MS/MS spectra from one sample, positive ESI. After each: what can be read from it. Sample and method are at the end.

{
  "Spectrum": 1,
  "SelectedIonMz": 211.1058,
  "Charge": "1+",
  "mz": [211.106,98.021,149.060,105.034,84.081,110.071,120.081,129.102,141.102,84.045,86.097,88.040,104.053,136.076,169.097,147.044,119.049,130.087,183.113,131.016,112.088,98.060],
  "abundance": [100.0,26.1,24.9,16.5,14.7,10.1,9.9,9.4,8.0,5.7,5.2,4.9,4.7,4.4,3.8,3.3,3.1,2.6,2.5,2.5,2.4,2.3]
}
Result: Best ion formula, uncertain: C8H16N2NaO3+. Confidence 0.66. RT 52 s.
Peaks:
- 211.106 = C8H16N2NaO3+ (precursor)
- 169.097 = C8H13N2O2+ (H3NaO lost)
- 141.102 = C7H13N2O+ (CH3NaO2 lost)
- 136.076 = C8H10NO+ (H6NNaO2 lost)
- 130.087 = C6H12NO2+ (C2H4NNaO lost)
- 129.102 = C6H13N2O+ (C2H3NaO2 lost)
- 120.081 = C8H10N+ (H6NNaO3 lost)
- 119.049 = C8H7O+ (H9N2NaO2 lost)
- 105.034 = C7H5O+ (CH11N2NaO2 lost)
- 98.060 = C5H8NO+ (C3H8NNaO2 lost)
- 98.021 = C2H5NNaO2+ (C6H11NO lost)
- 88.040 = C3H6NO2+ (C5H10NNaO lost)
- 86.097 = C5H12N+ (C3H4NNaO3 lost)
- 84.081 = C5H10N+ (C3H6NNaO3 lost)
- 84.045 = C4H6NO+ (C4H10NNaO2 lost)

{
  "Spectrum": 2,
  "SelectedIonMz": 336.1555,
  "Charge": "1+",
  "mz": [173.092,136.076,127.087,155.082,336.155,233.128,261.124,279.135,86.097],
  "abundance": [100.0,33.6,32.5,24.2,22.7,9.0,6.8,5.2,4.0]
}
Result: [M+H]+ of C16H21N3O5; a weak lead is Gly-Pro-Tyr, NCC(=O)N1CCCC1C(=O)NC(Cc1ccc(O)cc1)C(=O)O or something close to it. Confidence 0.61. RT 48 s.
Peaks:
- 336.155 = C16H22N3O5+ (precursor)
- 279.135 = C14H19N2O4+ (C2H3NO lost)
- 261.124 = C14H17N2O3+ (C2H5NO2 lost)
- 233.128 = C13H17N2O2+ (C3H5NO3 lost)
- 173.092 = C7H13N2O3+ (C9H9NO2 lost)
- 155.082 = C7H11N2O2+ (C9H11NO3 lost)
- 136.076 = C8H10NO+
- 127.087 = C6H11N2O+
Structure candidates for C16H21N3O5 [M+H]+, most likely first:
- Gly-Pro-Tyr, NCC(=O)N1CCCC1C(=O)NC(Cc1ccc(O)cc1)C(=O)O 61%
- none of these 39%

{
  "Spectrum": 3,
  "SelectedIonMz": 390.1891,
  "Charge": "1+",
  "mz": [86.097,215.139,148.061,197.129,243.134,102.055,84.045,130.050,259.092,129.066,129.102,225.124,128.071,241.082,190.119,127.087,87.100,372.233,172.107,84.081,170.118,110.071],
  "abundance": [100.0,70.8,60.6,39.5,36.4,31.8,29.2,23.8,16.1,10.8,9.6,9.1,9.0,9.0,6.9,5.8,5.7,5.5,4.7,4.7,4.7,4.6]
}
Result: [M+H]+ of C16H27N3O8; a weak lead is Glu-Leu-Glu, CC(C)CC(NC(=O)C(N)CCC(=O)O)C(=O)NC(CCC(=O)O)C(=O)O or something close to it. Class: Polypeptides. Confidence 0.61. RT 37 s.
Peaks:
- 259.092 = C10H15N2O6+ (C6H13NO2 lost)
- 243.134 = C11H19N2O4+ (C5H9NO4 lost)
- 241.082 = C10H13N2O5+ (C6H15NO3 lost)
- 225.124 = C11H17N2O3+ (C5H11NO5 lost)
- 215.139 = C10H19N2O3+ (C6H9NO5 lost)
- 197.129 = C10H17N2O2+ (C6H11NO6 lost)
- 190.119 = C7H16N3O3+
- 170.118 = C9H16NO2+
- 148.061 = C5H10NO4+
- 130.050 = C5H8NO3+
- 129.102 = C6H13N2O+
- 129.066 = C5H9N2O2+
- 128.071 = C6H10NO2+
- 127.087 = C6H11N2O+
- 110.071 = C5H8N3+
- 102.055 = C4H8NO2+
- 86.097 = C5H12N+
- 84.081 = C5H10N+
- 84.045 = C4H6NO+
Structure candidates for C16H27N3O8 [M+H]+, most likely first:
- Glu-Leu-Glu, CC(C)CC(NC(=O)C(N)CCC(=O)O)C(=O)NC(CCC(=O)O)C(=O)O 61%
- Glu-Ile-Glu, CCC(C)C(NC(=O)C(N)CCC(=O)O)C(=O)NC(CCC(=O)O)C(=O)O 4%
- none of these 35%

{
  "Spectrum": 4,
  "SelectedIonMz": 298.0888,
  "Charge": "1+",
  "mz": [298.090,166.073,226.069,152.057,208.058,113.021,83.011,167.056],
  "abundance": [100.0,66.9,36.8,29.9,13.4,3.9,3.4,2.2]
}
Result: Ion C11H17NNaO7+, likely [M+Na]+ of C11H17NO7; structure open. RT 33 s.

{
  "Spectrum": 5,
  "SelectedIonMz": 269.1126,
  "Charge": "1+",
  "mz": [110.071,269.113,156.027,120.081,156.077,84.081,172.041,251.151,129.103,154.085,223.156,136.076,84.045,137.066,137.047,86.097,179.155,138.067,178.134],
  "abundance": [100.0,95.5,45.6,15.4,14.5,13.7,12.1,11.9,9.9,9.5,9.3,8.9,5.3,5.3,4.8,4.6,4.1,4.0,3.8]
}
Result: Ion C10H18N2NaO5+, likely [M+Na]+ of C10H18N2O5; structure open. RT 50 s.

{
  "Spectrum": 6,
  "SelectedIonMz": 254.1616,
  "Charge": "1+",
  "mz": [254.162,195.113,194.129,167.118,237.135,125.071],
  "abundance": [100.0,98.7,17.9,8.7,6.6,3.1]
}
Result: [M+H]+ of C11H19N5O2; a weak lead is Verpacamide A, NC(N)=NCCCC1NC(=O)C2CCCN2C1=O or something close to it. Class: Carboxylic acids and derivatives. Confidence 0.60. RT 32 s.
Peaks:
- 254.162 = C11H20N5O2+ (precursor)
- 237.135 = C11H17N4O2+ (NH3 lost)
- 195.113 = C10H15N2O2+ (CH5N3 lost)
- 194.129 = C10H16N3O+ (CH4N2O lost)
- 167.118 = C9H15N2O+ (C2H5N3O lost)
Structure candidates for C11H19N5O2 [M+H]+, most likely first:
- Verpacamide A, NC(N)=NCCCC1NC(=O)C2CCCN2C1=O 60%
- none of these 40%

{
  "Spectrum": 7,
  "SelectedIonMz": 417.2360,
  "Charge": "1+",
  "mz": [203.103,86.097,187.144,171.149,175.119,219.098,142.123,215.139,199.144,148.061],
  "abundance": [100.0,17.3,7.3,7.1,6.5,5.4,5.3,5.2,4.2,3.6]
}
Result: Ranked ion formulas (unconfirmed): C18H33N4O7+ (score 0.15, explains 100%). Small ions: 171.149 C9H19N2O+, 142.123 C8H16NO+, 86.097 C5H12N+. RT 38 s.

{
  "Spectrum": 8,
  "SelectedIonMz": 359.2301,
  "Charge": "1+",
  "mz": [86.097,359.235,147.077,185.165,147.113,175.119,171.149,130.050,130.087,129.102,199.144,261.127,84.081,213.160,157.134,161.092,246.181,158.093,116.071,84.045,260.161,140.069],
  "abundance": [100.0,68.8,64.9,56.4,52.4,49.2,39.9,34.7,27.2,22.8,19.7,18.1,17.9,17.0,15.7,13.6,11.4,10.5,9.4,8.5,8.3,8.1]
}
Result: Small ions: 171.149 C9H19N2O+, 161.092 C6H13N2O3+, 158.093 C6H12N3O2+, 157.134 C8H17N2O+, 147.113 C6H15N2O2+, 147.077 C5H11N2O3+, 130.087 C6H12NO2+, 130.050 C5H8NO3+, 129.102 C6H13N2O+, 116.071 C5H10NO2+, 86.097 C5H12N+, 84.081 C5H10N+, 84.045 C4H6NO+. RT 38 s.

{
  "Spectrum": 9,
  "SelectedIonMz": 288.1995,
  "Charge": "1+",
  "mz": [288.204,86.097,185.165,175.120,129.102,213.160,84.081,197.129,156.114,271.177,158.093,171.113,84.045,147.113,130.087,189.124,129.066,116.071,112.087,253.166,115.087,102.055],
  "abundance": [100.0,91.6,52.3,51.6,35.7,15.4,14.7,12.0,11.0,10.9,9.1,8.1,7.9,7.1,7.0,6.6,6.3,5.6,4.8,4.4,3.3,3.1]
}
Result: Small ions: 147.113 C6H15N2O2+, 130.087 C6H12NO2+, 116.071 C5H10NO2+, 86.097 C5H12N+, 84.081 C5H10N+, 84.045 C4H6NO+. RT 48 s.

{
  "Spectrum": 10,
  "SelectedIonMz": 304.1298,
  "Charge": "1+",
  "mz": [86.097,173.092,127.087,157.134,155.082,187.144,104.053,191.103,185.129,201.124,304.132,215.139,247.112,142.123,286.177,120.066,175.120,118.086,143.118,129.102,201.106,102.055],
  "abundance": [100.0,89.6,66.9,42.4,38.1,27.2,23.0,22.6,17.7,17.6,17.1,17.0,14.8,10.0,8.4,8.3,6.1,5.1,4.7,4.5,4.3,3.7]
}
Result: Ranked ion formulas (unconfirmed): C15H18N3O4+ (score 0.83, explains 72%). The first would be C15H17N3O4 as [M+H]+. Assuming C15H18N3O4+: fragment formulas: 173.092 C7H13N2O3+, 155.082 C7H11N2O2+, 129.102 C6H13N2O+, 127.087 C6H11N2O+, 120.066 C4H10NO3+, 118.086 C5H12NO2+, 86.097 C5H12N+. RT 41 s.

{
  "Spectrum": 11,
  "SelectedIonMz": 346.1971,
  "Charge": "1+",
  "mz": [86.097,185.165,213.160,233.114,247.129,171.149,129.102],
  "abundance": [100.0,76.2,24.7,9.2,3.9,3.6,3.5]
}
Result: Ion C15H28N3O6+, likely [M+H]+ of C15H27N3O6; structure open. Confidence 1.00. RT 41 s.
Peaks:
- 233.114 = C9H17N2O5+ (C6H11NO lost)
- 213.160 = C11H21N2O2+ (C4H7NO4 lost)
- 185.165 = C10H21N2O+ (C5H7NO5 lost)
- 86.097 = C5H12N+
Structure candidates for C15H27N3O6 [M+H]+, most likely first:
- Leu-Val-Asp, CC(C)CC(N)C(=O)NC(C(=O)NC(CC(=O)O)C(=O)O)C(C)C 30%
- Ile-Val-Asp, CCC(C)C(N)C(=O)NC(C(=O)NC(CC(=O)O)C(=O)O)C(C)C 10%
- none of these 60%

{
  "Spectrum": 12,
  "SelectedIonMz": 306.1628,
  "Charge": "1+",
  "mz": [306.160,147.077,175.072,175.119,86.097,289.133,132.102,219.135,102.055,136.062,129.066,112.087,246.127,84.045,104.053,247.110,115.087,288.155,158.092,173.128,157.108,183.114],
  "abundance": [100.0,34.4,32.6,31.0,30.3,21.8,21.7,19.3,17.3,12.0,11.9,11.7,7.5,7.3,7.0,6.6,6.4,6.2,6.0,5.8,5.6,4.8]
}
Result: Small ions: 132.102 C6H14NO2+, 115.087 C5H11N2O+, 112.087 C5H10N3+, 102.055 C4H8NO2+, 86.097 C5H12N+, 84.045 C4H6NO+. RT 51 s.

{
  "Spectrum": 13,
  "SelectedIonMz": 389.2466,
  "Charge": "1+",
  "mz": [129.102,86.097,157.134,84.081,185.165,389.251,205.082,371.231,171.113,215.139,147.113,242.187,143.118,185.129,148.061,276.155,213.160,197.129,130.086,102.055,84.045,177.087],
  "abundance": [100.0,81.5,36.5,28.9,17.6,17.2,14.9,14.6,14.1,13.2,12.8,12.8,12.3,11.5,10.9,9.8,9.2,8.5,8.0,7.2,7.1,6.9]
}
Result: Best ion formula, uncertain: C22H33N2O4+. Confidence 0.73. RT 49 s.
Peaks:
- 215.139 = C10H19N2O3+ (C12H14O lost)
- 213.160 = C11H21N2O2+ (C11H12O2 lost)
- 197.129 = C10H17N2O2+ (C12H16O2 lost)
- 185.165 = C10H21N2O+
- 185.129 = C9H17N2O2+
- 177.087 = C6H13N2O4+
- 171.113 = C8H15N2O2+
- 157.134 = C8H17N2O+
- 148.061 = C5H10NO4+
- 147.113 = C6H15N2O2+
- 143.118 = C7H15N2O+
- 130.086 = C6H12NO2+
- 129.102 = C6H13N2O+
- 102.055 = C4H8NO2+
- 86.097 = C5H12N+
- 84.081 = C5H10N+
- 84.045 = C4H6NO+

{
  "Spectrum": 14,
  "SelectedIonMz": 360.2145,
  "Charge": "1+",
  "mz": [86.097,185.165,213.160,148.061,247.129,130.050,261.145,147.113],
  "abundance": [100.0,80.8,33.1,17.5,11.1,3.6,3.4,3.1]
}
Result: [M+H]+ of C16H29N3O6; a weak lead is Ile-Val-Glu, CCC(C)C(N)C(=O)NC(C(=O)NC(CCC(=O)O)C(=O)O)C(C)C or something close to it. Class: Polypeptides. Confidence 0.52. RT 44 s.
Peaks:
- 247.129 = C10H19N2O5+ (C6H11NO lost)
- 213.160 = C11H21N2O2+ (C5H9NO4 lost)
- 185.165 = C10H21N2O+ (C6H9NO5 lost)
- 148.061 = C5H10NO4+
- 86.097 = C5H12N+
Structure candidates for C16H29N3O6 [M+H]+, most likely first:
- Leu-Val-Glu, CC(C)CC(N)C(=O)NC(C(=O)NC(CCC(=O)O)C(=O)O)C(C)C 18%
- Ile-Val-Glu, CCC(C)C(N)C(=O)NC(C(=O)NC(CCC(=O)O)C(=O)O)C(C)C 9%
- Val-Leu-Glu, CC(C)CC(NC(=O)C(N)C(C)C)C(=O)NC(CCC(=O)O)C(=O)O 4%
- none of these 69%

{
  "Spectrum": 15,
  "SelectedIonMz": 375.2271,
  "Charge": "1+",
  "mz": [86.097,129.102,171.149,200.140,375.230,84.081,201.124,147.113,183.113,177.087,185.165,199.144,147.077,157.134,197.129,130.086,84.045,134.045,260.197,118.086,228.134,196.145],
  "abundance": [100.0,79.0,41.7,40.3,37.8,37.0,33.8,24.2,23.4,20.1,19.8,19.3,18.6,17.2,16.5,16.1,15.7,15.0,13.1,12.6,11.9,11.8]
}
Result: Ranked ion formulas (unconfirmed): C21H31N2O4+ (score 0.50, explains 87%). The first would be C21H30N2O4 as [M+H]+. Assuming C21H31N2O4+: peaks explained: 201.124 C9H17N2O3+, 199.144 C10H19N2O2+, 197.129 C10H17N2O2+, 185.165 C10H21N2O+, 183.113 C9H15N2O2+, 177.087 C6H13N2O4+, 171.149 C9H19N2O+, 157.134 C8H17N2O+, 147.113 C6H15N2O2+, 147.077 C5H11N2O3+, 134.045 C4H8NO4+, 130.086 C6H12NO2+, 129.102 C6H13N2O+, 118.086 C5H12NO2+, 86.097 C5H12N+, 84.081 C5H10N+, 84.045 C4H6NO+. RT 36 s.

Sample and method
Sample origin: Bacillus subtilis
Instrument: Q Exactive
Data set: Bacillus-Fungus interaction IV
